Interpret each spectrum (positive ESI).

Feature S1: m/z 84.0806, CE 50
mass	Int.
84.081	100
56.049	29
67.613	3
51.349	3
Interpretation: Ion formula C5H10N+; adduct and structure open. This scan alone may not settle the call. (p = 0.98). Retention 347 s.
Annotated peaks: 56.049: C3H6N+; 84.081: C5H10N+ precursor

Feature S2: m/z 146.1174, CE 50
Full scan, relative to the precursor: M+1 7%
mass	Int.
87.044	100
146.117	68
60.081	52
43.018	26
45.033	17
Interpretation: Tentatively Deoxycarnitine, C[N+](C)(C)CCCC(=O)O (C7H16NO2, [M]+). (p = 0.63). Retention 357 s.
Possible structures for C7H16NO2 [M]+ (probability): Deoxycarnitine, C[N+](C)(C)CCCC(=O)O 0.63; Acetylcholine, CC(=O)OCC[N+](C)(C)C 0.10; none of these 0.27
Annotated peaks: 43.018: C2H3O+; 45.033: C2H5O+; 60.081: C3H10N+; 87.044: C4H7O2+; 146.117: C7H16NO2+ precursor

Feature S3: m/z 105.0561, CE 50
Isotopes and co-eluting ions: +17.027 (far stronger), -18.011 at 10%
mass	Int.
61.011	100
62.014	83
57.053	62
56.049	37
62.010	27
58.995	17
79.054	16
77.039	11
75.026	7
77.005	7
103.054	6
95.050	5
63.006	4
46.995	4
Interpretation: Ion formula C4H10NS+; adduct and structure open. The selected precursor is its M+1 isotope peak. Retention 372 s.

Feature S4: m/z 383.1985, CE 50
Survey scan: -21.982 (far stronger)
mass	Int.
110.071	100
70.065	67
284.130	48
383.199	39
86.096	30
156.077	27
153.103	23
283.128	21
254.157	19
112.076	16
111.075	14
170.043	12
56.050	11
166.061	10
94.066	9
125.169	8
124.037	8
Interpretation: Ion C16H29N3NaO6+, likely [M+Na]+ of C16H29N3O6; structure open. The selected precursor is its M+1 isotope peak. (p = 0.72). Retention 383 s.

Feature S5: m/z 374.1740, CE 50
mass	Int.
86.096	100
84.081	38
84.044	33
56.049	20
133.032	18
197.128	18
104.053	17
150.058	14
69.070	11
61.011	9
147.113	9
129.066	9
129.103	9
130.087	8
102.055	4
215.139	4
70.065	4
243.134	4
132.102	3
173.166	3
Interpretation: Tentatively Glu-Ile-Met, CCC(C)C(NC(=O)C(N)CCC(=O)O)C(=O)NC(CCSC)C(=O)O or a related isomer (C16H29N3O6S, [M+H-H2O]+). Class: Polypeptides. (p = 0.50) The spectrum may be mixed. Retention 389 s.
Possible structures for C16H29N3O6S [M+H-H2O]+ (probability): Glu-Ile-Met, CCC(C)C(NC(=O)C(N)CCC(=O)O)C(=O)NC(CCSC)C(=O)O 0.12; none of these 0.88
Annotated peaks: 56.049: C3H6N+; 61.011: C2H5S+; 69.070: C5H9+; 84.044: C4H6NO+; 84.081: C5H10N+; 86.096: C5H12N+; 102.055: C4H8NO2+; 104.053: C4H10NS+; 129.066: C5H9N2O2+; 129.103: C6H13N2O+; 130.087: C6H12NO2+; 133.032: C5H9O2S+; 147.113: C6H15N2O2+; 150.058: C5H12NO2S+; 197.128: C10H17N2O2+; 215.139: C10H19N2O3+

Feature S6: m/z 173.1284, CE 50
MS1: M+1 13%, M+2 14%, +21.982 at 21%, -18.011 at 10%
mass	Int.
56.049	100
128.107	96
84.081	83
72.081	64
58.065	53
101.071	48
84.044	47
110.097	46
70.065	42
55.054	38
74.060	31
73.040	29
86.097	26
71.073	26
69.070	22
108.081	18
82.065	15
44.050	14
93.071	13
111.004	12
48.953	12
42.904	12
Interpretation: Ion C8H17N2O2+, likely [M+H]+ of C8H16N2O2; structure open. (p = 0.84). Retention 392 s.
Annotated peaks: 44.050: C2H6N+; 55.054: C4H7+; 56.049: C3H6N+; 58.065: C3H8N+; 69.070: C5H9+; 70.065: C4H8N+; 72.081: C4H10N+; 73.040: C2H5N2O+; 74.060: C3H8NO+; 82.065: C5H8N+; 84.044: C4H6NO+; 84.081: C5H10N+; 86.097: C5H12N+; 93.071: C7H9+; 101.071: C4H9N2O+; 108.081: C7H10N+; 110.097: C7H12N+; 128.107: C7H14NO+

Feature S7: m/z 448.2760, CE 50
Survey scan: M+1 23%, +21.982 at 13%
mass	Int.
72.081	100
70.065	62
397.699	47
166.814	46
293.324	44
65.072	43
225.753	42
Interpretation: Best ion formula, uncertain: C19H38N5O7+. This scan alone may not settle the call. Retention 397 s.

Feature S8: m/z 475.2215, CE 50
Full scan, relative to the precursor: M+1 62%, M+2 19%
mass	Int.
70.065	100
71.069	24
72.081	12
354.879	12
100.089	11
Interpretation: By mass alone: 72.081 C4H10N+, 70.065 C4H8N+. Possible markers: 70.065 (proline immonium). Formula: undetermined. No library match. Retention 402 s.

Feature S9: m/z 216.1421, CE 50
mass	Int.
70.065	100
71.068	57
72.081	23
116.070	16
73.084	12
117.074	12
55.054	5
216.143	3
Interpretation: Ion C10H19N2O3+, likely [M+H]+ of C10H18N2O3; structure open. Class: Carboxylic acids and derivatives. The selected precursor is its M+1 isotope peak. (p = 0.93). Retention 405 s.

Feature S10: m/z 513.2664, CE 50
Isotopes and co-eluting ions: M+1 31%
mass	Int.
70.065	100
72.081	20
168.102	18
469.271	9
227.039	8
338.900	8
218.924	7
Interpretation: By mass alone: 168.102 C9H14NO2+, 72.081 C4H10N+, 70.065 C4H8N+. Possible markers: 70.065 (proline immonium). Formula: undetermined. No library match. Retention 408 s.

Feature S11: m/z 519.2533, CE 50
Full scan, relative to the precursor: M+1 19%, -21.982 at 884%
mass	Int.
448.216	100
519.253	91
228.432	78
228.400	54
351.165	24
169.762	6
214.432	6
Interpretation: Ion formula C22H36N6NaO7+; adduct and structure open. This scan alone may not settle the call. Retention 412 s.

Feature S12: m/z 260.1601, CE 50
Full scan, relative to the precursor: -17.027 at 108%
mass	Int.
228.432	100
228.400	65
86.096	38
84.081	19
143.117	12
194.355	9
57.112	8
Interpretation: Ion C11H22N3O4+, likely [M+H]+ of C11H21N3O4; structure open. Some main peaks are unassigned, so the spectrum may be mixed. Retention 412 s.

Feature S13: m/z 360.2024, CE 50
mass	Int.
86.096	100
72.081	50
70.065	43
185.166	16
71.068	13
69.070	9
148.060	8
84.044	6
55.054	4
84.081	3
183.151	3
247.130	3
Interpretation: By mass alone: 148.060 C5H10NO4+, 86.096 C5H12N+, 84.044 C4H6NO+, 72.081 C4H10N+, 70.065 C4H8N+, 69.070 C5H9+. Possible markers: 86.096 (leucine or isoleucine immonium), 70.065 (proline immonium). Candidate ion formulas, none certain: C17H30NO7+ 0.33. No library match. The spectrum may be mixed. Retention 419 s.

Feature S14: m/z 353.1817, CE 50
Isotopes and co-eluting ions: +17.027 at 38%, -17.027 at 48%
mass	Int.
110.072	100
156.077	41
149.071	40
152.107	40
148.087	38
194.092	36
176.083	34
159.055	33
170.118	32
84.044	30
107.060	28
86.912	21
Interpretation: Ion C16H25N4O5+, likely [M+H]+ of C16H24N4O5; structure open. This scan alone may not settle the call. (p = 0.89). Retention 444 s.
Annotated peaks: 84.044: C4H6NO+; 107.060: C6H7N2+; 110.072: C5H8N3+; 148.087: C8H10N3+; 149.071: C8H9N2O+; 152.107: C9H14NO+; 156.077: C6H10N3O2+; 159.055: C9H7N2O+; 170.118: C9H16NO2+; 194.092: C9H12N3O2+

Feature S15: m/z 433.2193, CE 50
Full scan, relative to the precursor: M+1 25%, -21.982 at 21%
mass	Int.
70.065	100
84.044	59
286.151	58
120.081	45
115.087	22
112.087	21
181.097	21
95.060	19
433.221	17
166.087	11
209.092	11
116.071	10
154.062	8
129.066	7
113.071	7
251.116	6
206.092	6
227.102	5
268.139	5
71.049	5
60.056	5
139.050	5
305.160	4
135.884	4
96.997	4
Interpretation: Ion C20H29N6O5+, likely [M+H]+ of C20H28N6O5; structure open. Class: Polypeptides. (p = 0.87). Retention 449 s.
Possible structures for C20H28N6O5 [M+H]+ (probability): N=C(N)NCCCC(NC(=O)C1CCC(=O)N1)C(=O)NC(Cc1ccccc1)C(=O)O (in silico) 0.13; none of these 0.87
Annotated peaks: 70.065: C4H8N+; 71.049: C4H7O+; 84.044: C4H6NO+; 95.060: C5H7N2+; 112.087: C5H10N3+; 113.071: C5H9N2O+; 115.087: C5H11N2O+; 116.071: C5H10NO2+; 120.081: C8H10N+; 129.066: C5H9N2O2+; 139.050: C6H7N2O2+; 154.062: C6H8N3O2+; 166.087: C9H12NO2+; 181.097: C9H13N2O2+; 206.092: C10H12N3O2+; 209.092: C10H13N2O3+; 227.102: C10H15N2O4+; 268.139: C11H18N5O3+; 286.151: C11H20N5O4+; 305.160: C15H21N4O3+; 433.221: C20H29N6O5+ precursor

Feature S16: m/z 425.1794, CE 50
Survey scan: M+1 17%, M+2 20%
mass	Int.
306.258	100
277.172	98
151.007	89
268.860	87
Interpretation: Best ion formula, uncertain: C17H30KN4O6+. Another ion of the same compound would help confirm this. Some main peaks are unassigned, so the spectrum may be mixed. Retention 449 s.

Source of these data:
Organism or sample type: Escherichia coli
MS platform: Thermo Orbitrap Exploris 240
Run details: time: 4 h; dose: 4x MIC; strain: clinical isolate; material: culture supernatant
Project: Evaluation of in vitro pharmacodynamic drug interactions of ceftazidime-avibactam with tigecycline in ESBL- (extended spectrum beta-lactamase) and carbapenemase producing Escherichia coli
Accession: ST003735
